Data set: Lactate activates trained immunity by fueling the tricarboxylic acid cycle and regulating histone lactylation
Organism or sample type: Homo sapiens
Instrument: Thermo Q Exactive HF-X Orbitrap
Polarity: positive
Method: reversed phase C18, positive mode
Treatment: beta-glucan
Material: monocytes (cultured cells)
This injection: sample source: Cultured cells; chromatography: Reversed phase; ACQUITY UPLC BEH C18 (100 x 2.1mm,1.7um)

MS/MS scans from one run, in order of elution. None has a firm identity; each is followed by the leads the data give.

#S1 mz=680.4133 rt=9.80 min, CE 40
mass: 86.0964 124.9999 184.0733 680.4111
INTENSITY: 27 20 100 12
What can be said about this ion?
Ion formula probably C33H63NO11P+.
Peak formulas, by exact mass: 86.0964 C5H12N+; 680.4111 C33H63NO11P+ precursor

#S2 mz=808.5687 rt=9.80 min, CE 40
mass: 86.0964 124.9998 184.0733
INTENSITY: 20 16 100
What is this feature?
[M+H]+ of C42H82NO11P; a weak lead is CCCCCCCCCCCCCCCC(=O)OCC(COP(=O)([O-])OCC[N+](C)(C)C)OC(=O)CCCCCCCC1OOC(CCCCCCCC)O1 or something close to it. Class: Glycerophospholipids.
Peak formulas, by exact mass: 86.0964 C5H12N+
Possible structures for C42H82NO11P [M+H]+ (probability): 0.33 CCCCCCCCCCCCCCCC(=O)OCC(COP(=O)([O-])OCC[N+](C)(C)C)OC(=O)CCCCCCCC1OOC(CCCCCCCC)O1; 0.67 not listed

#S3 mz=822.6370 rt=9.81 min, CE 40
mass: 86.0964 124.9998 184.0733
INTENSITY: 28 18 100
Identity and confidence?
Likely the lipid PC O-40:5 (C48H88NO7P, [M+H]+).
Peak formulas, by exact mass: 86.0964 C5H12N+

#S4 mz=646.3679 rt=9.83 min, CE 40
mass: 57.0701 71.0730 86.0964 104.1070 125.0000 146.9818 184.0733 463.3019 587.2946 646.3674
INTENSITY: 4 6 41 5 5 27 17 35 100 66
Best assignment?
Tentatively the lipid PC 22:1;O2 (C30H58NO10P, [M+Na]+). This ion alone may not settle the call.
Peak formulas, by exact mass: 57.0701 C4H9+; 86.0964 C5H12N+; 104.1070 C5H14NO+; 146.9818 C2H5NaO4P+; 463.3019 C25H44NaO6+; 587.2946 C27H49NaO10P+ (loss of C3H9N); 646.3674 C30H58NNaO10P+ precursor

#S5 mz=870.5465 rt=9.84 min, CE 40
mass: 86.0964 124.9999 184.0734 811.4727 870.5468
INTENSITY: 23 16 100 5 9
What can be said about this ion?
Ion formula probably C46H81NO12P+. Class: Glycerophospholipids.
Peak formulas, by exact mass: 86.0964 C5H12N+; 811.4727 C43H72O12P+ (loss of C3H9N); 870.5468 C46H81NO12P+ precursor
Possible structures (probability): 0.15 CCCCCC(O)C=CC1C(=O)CC(O)C1CCCCCCC(=O)OC(COC(=O)CCCCCCCCc1oc(CCC)c(C)c1C)COP(=O)(O)OCC[N+](C)(C)C as [M+H]+; 0.08 CCCCCC(O)C=CC1C(=O)CC(O)C1CCCCCCC(=O)OCC(COP(=O)(O)OCC[N+](C)(C)C)OC(=O)CCCCCCCCc1oc(CCC)c(C)c1C as [M+H]+; 0.03 CCC=CCC(C=CC1C2CC(OO2)C1CC=CCCCC(=O)OC(COC(=O)CCCCCCCC=CCCCCCCCC)COP(=O)([O-])OCC[N+](C)(C)C)OO as [M+H]+; 0.74 not listed

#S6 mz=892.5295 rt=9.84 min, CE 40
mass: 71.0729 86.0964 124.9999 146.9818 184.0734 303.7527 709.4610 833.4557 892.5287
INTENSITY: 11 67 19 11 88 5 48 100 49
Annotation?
Tentatively the lipid PC 38:6;O4 (C46H80NO12P, [M+Na]+).
Peak formulas, by exact mass: 86.0964 C5H12N+; 146.9818 C2H5NaO4P+; 833.4557 C43H71NaO12P+ (loss of C3H9N); 892.5287 C46H80NNaO12P+ precursor

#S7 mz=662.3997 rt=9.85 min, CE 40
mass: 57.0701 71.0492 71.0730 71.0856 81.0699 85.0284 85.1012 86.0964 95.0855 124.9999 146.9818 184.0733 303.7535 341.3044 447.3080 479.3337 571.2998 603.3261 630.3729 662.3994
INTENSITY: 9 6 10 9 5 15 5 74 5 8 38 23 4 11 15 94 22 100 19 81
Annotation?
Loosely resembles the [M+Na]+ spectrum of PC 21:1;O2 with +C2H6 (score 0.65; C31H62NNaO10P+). Ranked ion formulas (unconfirmed): C31H62NNaO10P+ 0.22. Losses from the precursor: CH4O to 630.3729, C3H9N to 603.3261. Fragments with one fitting formula: 95.0855 C7H11+, 86.0964 C5H12N+, 85.0284 C4H5O2+, 81.0699 C6H9+, 71.0856 C5H11+, 71.0492 C4H7O+, 57.0701 C4H9+.

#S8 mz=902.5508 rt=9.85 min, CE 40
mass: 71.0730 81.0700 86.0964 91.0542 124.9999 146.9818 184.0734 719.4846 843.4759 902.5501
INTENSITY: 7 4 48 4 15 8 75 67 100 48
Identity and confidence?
Ion formula probably C48H82NNaO11P+. Class: Glycerophospholipids.
Peak formulas, by exact mass: 81.0700 C6H9+; 86.0964 C5H12N+; 91.0542 C7H7+; 146.9818 C2H5NaO4P+; 843.4759 C45H73NaO11P+ (loss of C3H9N); 902.5501 C48H82NNaO11P+ precursor

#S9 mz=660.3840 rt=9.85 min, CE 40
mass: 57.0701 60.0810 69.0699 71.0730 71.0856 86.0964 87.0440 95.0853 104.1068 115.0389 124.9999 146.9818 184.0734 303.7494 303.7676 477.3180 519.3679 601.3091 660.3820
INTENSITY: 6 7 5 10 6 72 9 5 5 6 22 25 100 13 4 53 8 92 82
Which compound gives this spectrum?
Ion formula probably C31H60NNaO10P+.
Peak formulas, by exact mass: 57.0701 C4H9+; 60.0810 C3H10N+; 69.0699 C5H9+; 71.0856 C5H11+; 86.0964 C5H12N+; 87.0440 C4H7O2+; 95.0853 C7H11+; 104.1068 C5H14NO+; 115.0389 C5H7O3+; 146.9818 C2H5NaO4P+; 477.3180 C26H46NaO6+; 601.3091 C28H51NaO10P+ (loss of C3H9N); 660.3820 C31H60NNaO10P+ precursor

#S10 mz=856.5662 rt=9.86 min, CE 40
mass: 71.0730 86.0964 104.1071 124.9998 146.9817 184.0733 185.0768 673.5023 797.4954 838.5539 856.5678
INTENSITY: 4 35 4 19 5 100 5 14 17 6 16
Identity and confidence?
Losses from the precursor: C3H9N to 797.4954. Fragments with one fitting formula: 86.0964 C5H12N+.

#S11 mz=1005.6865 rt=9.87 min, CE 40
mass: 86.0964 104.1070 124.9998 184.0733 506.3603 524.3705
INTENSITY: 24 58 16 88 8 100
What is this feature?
Fragments with one fitting formula: 104.1070 C5H14NO+, 86.0964 C5H12N+.

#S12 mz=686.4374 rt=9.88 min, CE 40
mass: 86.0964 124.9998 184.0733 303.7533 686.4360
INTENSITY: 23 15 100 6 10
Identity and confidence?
Ion formula probably C36H65NO9P+. Class: Glycerophospholipids.
Peak formulas, by exact mass: 86.0964 C5H12N+; 686.4360 C36H65NO9P+ precursor

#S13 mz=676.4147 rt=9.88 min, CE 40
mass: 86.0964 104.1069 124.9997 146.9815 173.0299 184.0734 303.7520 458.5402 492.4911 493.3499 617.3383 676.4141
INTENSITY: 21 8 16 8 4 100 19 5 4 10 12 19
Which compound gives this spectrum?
Fragments with one fitting formula: 104.1069 C5H14NO+, 86.0964 C5H12N+.

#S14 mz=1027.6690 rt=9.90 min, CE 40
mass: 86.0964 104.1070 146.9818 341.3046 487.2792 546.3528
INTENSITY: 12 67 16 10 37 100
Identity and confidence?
Fragments with one fitting formula: 104.1070 C5H14NO+, 86.0964 C5H12N+.

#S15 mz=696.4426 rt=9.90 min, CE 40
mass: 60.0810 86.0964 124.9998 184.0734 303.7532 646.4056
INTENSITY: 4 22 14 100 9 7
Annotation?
Ranked ion formulas (unconfirmed): C34H67NO11P+ 0.74. The first would be C34H66NO11P as [M+H]+. Under C34H67NO11P+: fragments: 646.4056 C33H61NO9P+, 86.0964 C5H12N+, 60.0810 C3H10N+.

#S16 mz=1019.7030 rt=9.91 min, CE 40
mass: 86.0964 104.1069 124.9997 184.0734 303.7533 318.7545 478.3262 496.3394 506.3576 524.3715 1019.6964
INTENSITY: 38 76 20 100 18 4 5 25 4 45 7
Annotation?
Fragments with one fitting formula: 104.1069 C5H14NO+, 86.0964 C5H12N+.
